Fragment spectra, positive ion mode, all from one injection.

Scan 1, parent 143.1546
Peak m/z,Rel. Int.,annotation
72.0810,0.20,C4H10N+
79.0181,0.18,
84.9598,0.61,
85.0761,0.13,C4H9N2+
88.0232,0.10,
97.0077,0.06,
100.1121,0.60,C6H14N+
101.1156,0.05,
102.9703,0.09,
114.1153,1.00,
120.0238,0.22,
121.9664,0.10,
122.0194,0.07,
143.1544,0.14,C8H19N2+ (precursor)
What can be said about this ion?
C8H19N2+; most likely C8H18N2 as [M+H]+. No structure assigned. Eluted at 3.2 min.

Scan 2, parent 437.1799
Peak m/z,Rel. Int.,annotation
70.0654,0.34,C4H8N+
72.0811,0.20,C4H10N+
84.0809,0.21,C5H10N+
86.0965,1.00,C5H12N+
120.0811,0.19,C8H10N+
129.1026,0.19,
132.0812,0.08,C9H10N+
199.1806,0.15,
211.1055,0.09,C8H16N2NaO3+
227.0793,0.20,C11H12N2NaO2+
227.1754,0.12,
251.1006,0.21,C10H16N2NaO4+
324.1890,0.15,
437.1795,0.19,C21H26N4NaO5+ (precursor)
Which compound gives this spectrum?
C21H26N4NaO5+; most likely C21H26N4O5 as [M+Na]+. No structure assigned. Class: Carboxylic acids and derivatives. This ion alone may not settle the call. Eluted at 3.1 min.

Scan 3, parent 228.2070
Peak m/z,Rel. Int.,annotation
72.0811,0.78,C4H10N+
86.0965,1.00,C5H12N+
87.0998,0.18,
114.0915,0.13,C6H12NO+
154.1592,0.20,C10H20N+
155.1624,0.11,
156.1384,0.29,C9H18NO+
182.1543,0.19,C11H20NO+
183.1497,0.35,C10H19N2O+
183.1577,0.07,
184.1531,0.05,
199.1809,0.15,C11H23N2O+
200.1842,0.06,
201.0664,0.05,
What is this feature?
Composition C12H26N3O+; not identified further. This scan alone may not settle the call. Eluted at 3.2 min.

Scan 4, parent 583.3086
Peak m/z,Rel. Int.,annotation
70.0655,0.46,C4H8N+
72.0811,0.28,C4H10N+
84.0445,0.07,C4H6NO+
84.0809,0.12,C5H10N+
86.0601,0.36,C4H8NO+
86.0965,1.00,C5H12N+
120.0810,0.18,C8H10N+
129.1025,0.21,
143.0818,0.08,C6H11N2O2+
171.0761,0.16,C7H11N2O3+
189.1239,0.11,C8H17N2O3+
302.1712,0.39,C13H24N3O5+
303.1752,0.07,
323.1711,0.08,
Identity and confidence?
C26H43N6O9+; most likely C26H42N6O9 as [M+H]+. No structure assigned. Eluted at 3.0 min.

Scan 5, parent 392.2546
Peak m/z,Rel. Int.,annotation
57.0704,0.05,C4H9+
70.0655,0.06,C4H8N+
71.0859,0.07,C5H11+
84.0809,0.04,
86.0965,1.00,C5H12N+
87.0999,0.06,
120.0810,0.27,C8H10N+
129.1025,0.04,
149.0235,0.54,C8H5O3+
150.0268,0.07,
167.0339,0.05,C8H7O4+
199.1809,0.32,C11H23N2O+
227.1754,0.08,C12H23N2O2+
233.1647,0.10,C14H21N2O+
What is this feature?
Tentatively Leu-Leu-Phe, CC(C)CC(N)C(=O)NC(CC(C)C)C(=O)NC(Cc1ccccc1)C(=O)O or a related isomer (C21H33N3O4, [M+H]+). Class: Polypeptides. Eluted at 3.0 min.
Chance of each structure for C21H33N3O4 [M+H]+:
- Leu-Leu-Phe, CC(C)CC(N)C(=O)NC(CC(C)C)C(=O)NC(Cc1ccccc1)C(=O)O 23%
- Leu-Ile-Phe, CCC(C)C(NC(=O)C(N)CC(C)C)C(=O)NC(Cc1ccccc1)C(=O)O 10%
- Ile-Leu-Phe, CCC(C)C(N)C(=O)NC(CC(C)C)C(=O)NC(Cc1ccccc1)C(=O)O 6%
- Ile-Ile-Phe, CCC(C)C(N)C(=O)NC(C(=O)NC(Cc1ccccc1)C(=O)O)C(C)CC 6%
- other 55%

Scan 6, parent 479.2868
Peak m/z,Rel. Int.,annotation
70.0654,0.19,C4H8N+
72.0811,0.11,C4H10N+
86.0965,0.76,C5H12N+
120.0810,0.28,C8H10N+
128.1073,1.00,C7H14NO+
136.0762,0.07,C8H10NO+
159.0917,0.13,C10H11N2+
170.0603,0.08,C11H8NO+
173.1287,0.14,C8H17N2O2+
188.0710,0.32,C11H10NO2+
201.1240,0.08,C9H17N2O3+
205.0976,0.21,C11H13N2O2+
279.1704,0.10,C15H23N2O3+
360.1916,0.21,C19H26N3O4+
What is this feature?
C24H39N4O6+; most likely C24H38N4O6 as [M+H]+. No structure assigned. Eluted at 3.0 min.

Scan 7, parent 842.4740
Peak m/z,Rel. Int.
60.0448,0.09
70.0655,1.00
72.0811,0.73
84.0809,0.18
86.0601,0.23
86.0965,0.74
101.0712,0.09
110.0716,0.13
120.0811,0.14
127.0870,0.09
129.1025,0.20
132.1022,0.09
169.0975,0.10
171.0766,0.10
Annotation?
Fragments with one fitting formula: 171.0766 C7H11N2O3+, 169.0975 C8H13N2O2+, 132.1022 C6H14NO2+, 127.0870 C6H11N2O+, 120.0811 C8H10N+, 110.0716 C5H8N3+, 101.0712 C4H9N2O+, 86.0965 C5H12N+, 86.0601 C4H8NO+, 84.0809 C5H10N+, 72.0811 C4H10N+, 70.0655 C4H8N+, 60.0448 C2H6NO+. Often a marker: 86.0965 (leucine or isoleucine immonium), 84.0809 (lysine or pipecolate immonium), 70.0655 (proline immonium); isomers are possible. Eluted at 2.9 min.

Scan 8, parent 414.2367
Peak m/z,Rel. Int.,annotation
70.0654,0.15,C4H8N+
72.0810,0.11,C4H10N+
86.0965,1.00,C5H12N+
142.0630,0.10,C8H9NNa+
143.1181,0.22,C7H15N2O+
154.0843,0.08,C6H13NNaO2+
159.0917,0.08,C10H11N2+
171.1130,0.08,C8H15N2O2+
183.1131,0.09,C9H15N2O2+
188.0706,0.38,C11H10NO2+
205.0973,0.11,C11H13N2O2+
245.1861,0.10,C12H25N2O3+
301.1524,0.37,C15H22N2NaO3+
414.2364,0.66,C21H33N3NaO4+ (precursor)
Identity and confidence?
Best ion formula, uncertain: C21H33N3NaO4+. Eluted at 3.1 min.

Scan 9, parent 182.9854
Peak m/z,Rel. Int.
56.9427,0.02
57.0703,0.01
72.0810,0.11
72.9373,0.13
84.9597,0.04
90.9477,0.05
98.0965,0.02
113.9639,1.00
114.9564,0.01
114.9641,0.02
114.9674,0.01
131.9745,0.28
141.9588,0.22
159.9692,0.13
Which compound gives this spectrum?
Reads as inorganic or metal-containing ion. Eluted at 3.1 min.

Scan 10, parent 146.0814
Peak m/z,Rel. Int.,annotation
72.0812,0.18,C4H10N+
80.0498,0.14,C5H6N+
81.0336,0.39,C5H5O+
82.0654,0.15,C5H8N+
83.0492,0.27,C5H7O+
99.0442,0.15,C5H7O2+
100.1120,1.00,
110.0602,0.24,C6H8NO+
111.0444,0.18,C6H7O2+
122.0195,0.24,
123.9645,0.29,
128.0708,0.36,C6H10NO2+
129.0548,0.21,C6H9O3+
146.0815,0.41,C6H12NO3+ (precursor)
Identity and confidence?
C6H12NO3+; most likely C6H11NO3 as [M+H]+. No structure assigned. This scan alone may not settle the call. Eluted at 3.1 min.

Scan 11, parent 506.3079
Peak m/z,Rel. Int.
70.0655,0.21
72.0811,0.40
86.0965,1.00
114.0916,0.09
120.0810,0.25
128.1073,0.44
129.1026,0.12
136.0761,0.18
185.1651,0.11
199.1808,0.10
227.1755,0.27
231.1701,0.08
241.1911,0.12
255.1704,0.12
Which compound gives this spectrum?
Fragments with one fitting formula: 136.0761 C8H10NO+, 128.1073 C7H14NO+, 120.0810 C8H10N+, 114.0916 C6H12NO+, 86.0965 C5H12N+, 72.0811 C4H10N+, 70.0655 C4H8N+. Often a marker: 136.0761 (tyrosine immonium), 120.0810 (phenylalanine immonium), 86.0965 (leucine or isoleucine immonium); isomers are possible. Eluted at 3.0 min.

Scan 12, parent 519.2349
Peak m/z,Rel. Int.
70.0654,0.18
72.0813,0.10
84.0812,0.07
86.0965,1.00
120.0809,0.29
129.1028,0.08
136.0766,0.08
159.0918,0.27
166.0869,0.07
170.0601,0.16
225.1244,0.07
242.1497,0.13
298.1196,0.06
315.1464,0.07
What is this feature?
Fragments with one fitting formula: 166.0869 C9H12NO2+, 159.0918 C10H11N2+, 120.0809 C8H10N+, 86.0965 C5H12N+, 84.0812 C5H10N+, 72.0813 C4H10N+, 70.0654 C4H8N+. Often a marker: 159.0918 (tryptophan immonium), 120.0809 (phenylalanine immonium), 86.0965 (leucine or isoleucine immonium); isomers are possible. Eluted at 3.1 min.

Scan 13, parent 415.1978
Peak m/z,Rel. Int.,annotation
72.0811,0.12,C4H10N+
84.0445,0.03,
86.0965,0.34,C5H12N+
143.1182,0.03,
144.0811,0.03,
146.0603,0.16,C9H8NO+
159.0918,0.20,C10H11N2+
183.1132,0.17,C9H15N2O2+
187.0868,0.03,
188.0710,1.00,C11H10NO2+
189.0743,0.14,
199.1811,0.05,
205.0975,0.27,C11H13N2O2+
206.1010,0.04,
Best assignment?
C21H27N4O5+; most likely C21H26N4O5 as [M+H]+. No structure assigned. Class: Carboxylic acids and derivatives. Eluted at 3.0 min.
Chance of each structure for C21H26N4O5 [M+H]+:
- CC(C)C(NC(=O)C1CCC(=O)N1)C(=O)NC(Cc1c[nH]c2ccccc12)C(=O)O (in silico) 14%
- other 86%

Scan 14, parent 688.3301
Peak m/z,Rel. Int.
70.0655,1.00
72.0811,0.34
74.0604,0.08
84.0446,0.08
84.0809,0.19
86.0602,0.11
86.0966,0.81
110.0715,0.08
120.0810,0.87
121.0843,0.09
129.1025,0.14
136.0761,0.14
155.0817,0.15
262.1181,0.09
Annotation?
Fragments with one fitting formula: 155.0817 C7H11N2O2+, 136.0761 C8H10NO+, 120.0810 C8H10N+, 110.0715 C5H8N3+, 86.0966 C5H12N+, 86.0602 C4H8NO+, 84.0809 C5H10N+, 84.0446 C4H6NO+, 74.0604 C3H8NO+, 72.0811 C4H10N+, 70.0655 C4H8N+. Often a marker: 120.0810 (phenylalanine immonium), 86.0966 (leucine or isoleucine immonium), 84.0809 (lysine or pipecolate immonium); isomers are possible. Eluted at 3.0 min.

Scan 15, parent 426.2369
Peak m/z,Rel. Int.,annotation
69.0702,0.05,C5H9+
70.0654,0.15,C4H8N+
72.0811,0.14,C4H10N+
84.0443,0.06,C4H6NO+
84.0810,0.13,C5H10N+
86.0965,1.00,C5H12N+
120.0809,0.83,C8H10N+
121.0842,0.06,
129.1024,0.09,
166.0864,0.06,C9H12NO2+
233.1644,0.32,C14H21N2O+
234.1683,0.06,
261.1588,0.06,
319.2170,0.06,C22H27N2+
Which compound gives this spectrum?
Tentatively Leu-Phe-Phe, CC(C)CC(N)C(=O)NC(Cc1ccccc1)C(=O)NC(Cc1ccccc1)C(=O)O or a related isomer (C24H31N3O4, [M+H]+). Class: Polypeptides. Eluted at 3.2 min.
Chance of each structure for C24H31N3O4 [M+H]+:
- Phe-Leu-Phe, CC(C)CC(NC(=O)C(N)Cc1ccccc1)C(=O)NC(Cc1ccccc1)C(=O)O 25%
- Leu-Phe-Phe, CC(C)CC(N)C(=O)NC(Cc1ccccc1)C(=O)NC(Cc1ccccc1)C(=O)O 14%
- Phe-Phe-Leu, CC(C)CC(NC(=O)C(Cc1ccccc1)NC(=O)C(N)Cc1ccccc1)C(=O)O 4%
- Phe-Ile-Phe, CCC(C)C(NC(=O)C(N)Cc1ccccc1)C(=O)NC(Cc1ccccc1)C(=O)O 3%
- other 54%

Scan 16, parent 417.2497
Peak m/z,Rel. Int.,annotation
70.0655,0.10,C4H8N+
72.0811,0.46,C4H10N+
86.0965,1.00,C5H12N+
87.0999,0.08,
127.0869,0.09,C6H11N2O+
129.1024,0.07,
141.1028,0.07,C7H13N2O+
159.0917,0.17,C10H11N2+
185.1652,0.51,C10H21N2O+
187.0870,0.06,C11H11N2O+
188.0710,0.50,C11H10NO2+
189.0740,0.06,
205.0975,0.28,C11H13N2O2+
213.1602,0.18,C11H21N2O2+
Which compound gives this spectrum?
Tentatively CC(C)CC(NC(=O)C(N)C(C)C)C(=O)NC(Cc1c[nH]c2ccccc12)C(=O)O or a related isomer (C22H32N4O4, [M+H]+). Class: Polypeptides. Eluted at 3.0 min.
Chance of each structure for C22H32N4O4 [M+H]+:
- CC(C)CC(NC(=O)C(N)C(C)C)C(=O)NC(Cc1c[nH]c2ccccc12)C(=O)O 14%
- CCC(C)C(NC(=O)C(N)C(C)C)C(=O)NC(Cc1c[nH]c2ccccc12)C(=O)O 5%
- other 81%

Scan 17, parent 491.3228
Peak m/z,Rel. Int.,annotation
70.0654,0.07,C4H8N+
72.0810,0.20,C4H10N+
84.0810,0.03,
86.0965,1.00,C5H12N+
87.0998,0.05,
120.0810,0.50,C8H10N+
166.0864,0.05,C9H12NO2+
185.1652,0.37,C10H21N2O+
199.1810,0.03,
213.1600,0.27,C11H21N2O2+
219.1492,0.04,
233.1647,0.06,C14H21N2O+
279.1704,0.24,C15H23N2O3+
280.1735,0.05,
Identity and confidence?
Tentatively CC(C)CC(N)C(=O)NC(CC(C)C)C(=O)NC(C(=O)NC(Cc1ccccc1)C(=O)O)C(C)C or a related isomer (C26H42N4O5, [M+H]+). Class: Polypeptides. Eluted at 3.2 min.

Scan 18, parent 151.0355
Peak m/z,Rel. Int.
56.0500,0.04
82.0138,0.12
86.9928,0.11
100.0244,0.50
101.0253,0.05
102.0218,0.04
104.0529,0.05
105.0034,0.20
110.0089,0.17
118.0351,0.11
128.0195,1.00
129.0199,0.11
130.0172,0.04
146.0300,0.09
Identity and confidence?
Likely magnesium adduct ion: MgC5H7N2O2+. Eluted at 3.0 min.

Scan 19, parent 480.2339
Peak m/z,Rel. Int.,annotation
70.0654,0.11,C4H8N+
86.0965,0.46,C5H12N+
87.0999,0.05,
100.1120,0.06,C6H14N+
120.0810,0.12,C8H10N+
128.1073,1.00,C7H14NO+
129.1027,0.05,
129.1104,0.06,
136.0762,0.08,C8H10NO+
159.0917,0.06,C10H11N2+
173.1288,0.05,C8H17N2O2+
188.0709,0.22,C11H10NO2+
205.0974,0.17,C11H13N2O2+
360.1919,0.22,C19H26N3O4+
Which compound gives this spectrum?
C23H34N3O8+; most likely C23H33N3O8 as [M+H]+. No structure assigned. Eluted at 3.0 min.

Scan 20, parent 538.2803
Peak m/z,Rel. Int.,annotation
70.0654,0.36,C4H8N+
72.0811,0.27,C4H10N+
84.0809,0.09,C5H10N+
86.0965,1.00,C5H12N+
104.0530,0.10,C4H10NS+
112.0758,0.16,C6H10NO+
116.0708,0.12,C5H10NO2+
120.0810,0.34,C8H10N+
128.1072,0.69,C7H14NO+
136.0761,0.15,C8H10NO+
241.1912,0.18,
259.1472,0.10,
269.1861,0.09,
275.1754,0.15,
What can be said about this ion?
Best ion formula, uncertain: C26H45NNaO7S+. The call may need more than this one scan. Eluted at 3.1 min.

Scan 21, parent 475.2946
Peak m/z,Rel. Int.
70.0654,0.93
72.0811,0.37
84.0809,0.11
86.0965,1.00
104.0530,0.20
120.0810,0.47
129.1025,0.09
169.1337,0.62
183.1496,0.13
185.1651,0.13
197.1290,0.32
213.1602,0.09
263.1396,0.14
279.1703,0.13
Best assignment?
Fragments with one fitting formula: 169.1337 C9H17N2O+, 120.0810 C8H10N+, 86.0965 C5H12N+, 84.0809 C5H10N+, 72.0811 C4H10N+, 70.0654 C4H8N+. Often a marker: 120.0810 (phenylalanine immonium), 86.0965 (leucine or isoleucine immonium), 70.0654 (proline immonium); isomers are possible. Ranked ion formulas (unconfirmed): C22H43N4O5S+, score 0.38; C30H39N2O3+, score 0.08. Eluted at 3.0 min.

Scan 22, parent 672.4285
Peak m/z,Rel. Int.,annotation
70.0655,0.84,C4H8N+
72.0812,0.23,C4H10N+
74.0603,0.11,C3H8NO+
84.0447,0.13,C4H6NO+
84.0810,0.11,C5H10N+
86.0965,1.00,C5H12N+
120.0810,0.30,C8H10N+
129.1028,0.10,
136.0762,0.12,C8H10NO+
155.0816,0.07,C7H11N2O2+
166.0871,0.08,C9H12NO2+
228.1964,0.08,C13H26NO2+
297.1570,0.08,
315.1667,0.07,C13H23N4O5+
What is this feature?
Best ion formula, uncertain: C31H58N7O9+. This scan alone may not settle the call. Eluted at 3.2 min.

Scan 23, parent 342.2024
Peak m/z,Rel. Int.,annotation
70.0655,0.11,C4H8N+
72.0810,0.10,C4H10N+
84.0810,0.04,C5H10N+
86.0965,1.00,C5H12N+
120.0811,0.06,C8H10N+
132.1022,0.20,C6H14NO2+
141.1026,0.35,C7H13N2O+
158.0965,0.04,C11H12N+
169.0973,0.05,C8H13N2O2+
185.1652,0.12,C10H21N2O+
199.1809,0.04,C11H23N2O+
211.1080,0.47,C10H15N2O3+
212.1114,0.05,
213.1599,0.06,C11H21N2O2+
Best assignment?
Best ion formula, uncertain: C16H28N3O5+. Eluted at 3.0 min.

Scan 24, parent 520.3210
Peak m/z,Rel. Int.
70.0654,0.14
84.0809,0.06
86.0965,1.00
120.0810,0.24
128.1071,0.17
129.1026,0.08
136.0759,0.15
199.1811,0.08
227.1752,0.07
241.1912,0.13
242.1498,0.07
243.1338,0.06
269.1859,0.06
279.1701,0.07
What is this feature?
Fragments with one fitting formula: 136.0759 C8H10NO+, 128.1071 C7H14NO+, 120.0810 C8H10N+, 86.0965 C5H12N+, 84.0809 C5H10N+, 70.0654 C4H8N+. Often a marker: 120.0810 (phenylalanine immonium), 86.0965 (leucine or isoleucine immonium); isomers are possible. Ranked ion formulas (unconfirmed): C28H46N3O4S+, score 0.15. Eluted at 3.1 min.

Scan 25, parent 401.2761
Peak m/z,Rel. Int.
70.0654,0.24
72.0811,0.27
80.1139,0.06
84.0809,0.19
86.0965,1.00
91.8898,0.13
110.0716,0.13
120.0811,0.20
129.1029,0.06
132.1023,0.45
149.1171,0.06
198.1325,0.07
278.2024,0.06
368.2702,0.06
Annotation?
Ranked ion formulas (unconfirmed): C19H37N4O5+, score 0.62. The first would be C19H36N4O5 as [M+H]+. If C19H37N4O5+: main product ions: 149.1171 C7H17O3+, 132.1023 C6H14NO2+, 120.0811 C8H10N+, 110.0716 C5H8N3+, 86.0965 C5H12N+, 84.0809 C5H10N+, 72.0811 C4H10N+, 70.0654 C4H8N+. Eluted at 3.1 min.

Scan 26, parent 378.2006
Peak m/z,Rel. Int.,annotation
70.0655,0.24,C4H8N+
72.0811,0.40,C4H10N+
84.0811,0.14,C5H10N+
86.0965,0.75,C5H12N+
110.0716,0.09,C5H8N3+
120.0811,0.47,C8H10N+
154.0839,0.32,C6H13NNaO2+
185.1651,0.31,C10H21N2O+
213.1607,0.09,
219.1111,0.13,C10H16N2NaO2+
219.1494,0.22,C13H19N2O+
247.1051,0.18,C11H16N2NaO3+
265.1158,0.35,C11H18N2NaO4+
378.2002,1.00,C17H29N3NaO5+ (precursor)
What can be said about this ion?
C17H29N3NaO5+; most likely C17H29N3O5 as [M+Na]+. No structure assigned. Eluted at 3.0 min.

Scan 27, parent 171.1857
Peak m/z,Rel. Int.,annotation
72.0447,0.06,
72.0811,0.10,C4H10N+
86.0965,0.07,C5H12N+
88.9526,0.06,
89.0710,0.09,
100.1121,1.00,C6H14N+
101.1156,0.08,
113.1074,0.15,C6H13N2+
128.1437,0.04,
130.9667,0.10,
142.1467,0.63,
143.1500,0.04,
148.9772,0.09,
171.1857,0.13,C10H23N2+ (precursor)
Best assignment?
C10H23N2+; most likely C10H22N2 as [M+H]+. No structure assigned. Eluted at 3.1 min.
Chance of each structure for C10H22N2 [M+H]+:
- N,N,N',N'-tetraethylethene-1,2-diamine, CCN(C=CN(CC)CC)CC 17%
- other 83%

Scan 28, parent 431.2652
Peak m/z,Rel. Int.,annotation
70.0654,0.20,C4H8N+
72.0811,0.10,C4H10N+
84.0809,0.10,C5H10N+
86.0965,1.00,C5H12N+
120.0810,0.12,C8H10N+
129.1023,0.10,
141.1024,0.24,C7H13N2O+
159.0915,0.14,C10H11N2+
187.0867,0.10,C11H11N2O+
188.0708,0.38,C11H10NO2+
199.1814,0.31,C11H23N2O+
205.0974,0.10,C11H13N2O2+
272.1750,0.09,C16H22N3O+
318.1808,0.09,C17H24N3O3+
Which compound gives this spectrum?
Tentatively CCC(C)C(NC(=O)C(N)CC(C)C)C(=O)NC(Cc1c[nH]c2ccccc12)C(=O)O or a related isomer (C23H34N4O4, [M+H]+). Class: Polypeptides. Eluted at 3.2 min.
Chance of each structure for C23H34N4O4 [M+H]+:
- CC(C)CC(N)C(=O)NC(CC(C)C)C(=O)NC(Cc1c[nH]c2ccccc12)C(=O)O 7%
- CCC(C)C(NC(=O)C(N)CC(C)C)C(=O)NC(Cc1c[nH]c2ccccc12)C(=O)O 4%
- other 89%

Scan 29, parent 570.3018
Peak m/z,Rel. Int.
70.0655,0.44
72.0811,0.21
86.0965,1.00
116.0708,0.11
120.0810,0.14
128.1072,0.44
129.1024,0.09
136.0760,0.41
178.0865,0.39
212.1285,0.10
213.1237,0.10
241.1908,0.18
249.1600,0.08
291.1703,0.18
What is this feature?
Fragments with one fitting formula: 136.0760 C8H10NO+, 128.1072 C7H14NO+, 120.0810 C8H10N+, 116.0708 C5H10NO2+, 86.0965 C5H12N+, 72.0811 C4H10N+, 70.0655 C4H8N+. Often a marker: 136.0760 (tyrosine immonium), 86.0965 (leucine or isoleucine immonium), 70.0655 (proline immonium); isomers are possible. Ranked ion formulas (unconfirmed): C27H44N3O10+, score 0.17. Eluted at 3.0 min.

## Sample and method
Source: Bacteroides uniformis
MS platform: Q Exactive
Preparation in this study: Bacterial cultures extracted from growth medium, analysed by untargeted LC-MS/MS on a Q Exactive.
Material: bacterial culture
Treatment: no bile acids (control)
Strain: G000154205 | Bacteroides_uniformis_AO9
Time: 0 h
Project: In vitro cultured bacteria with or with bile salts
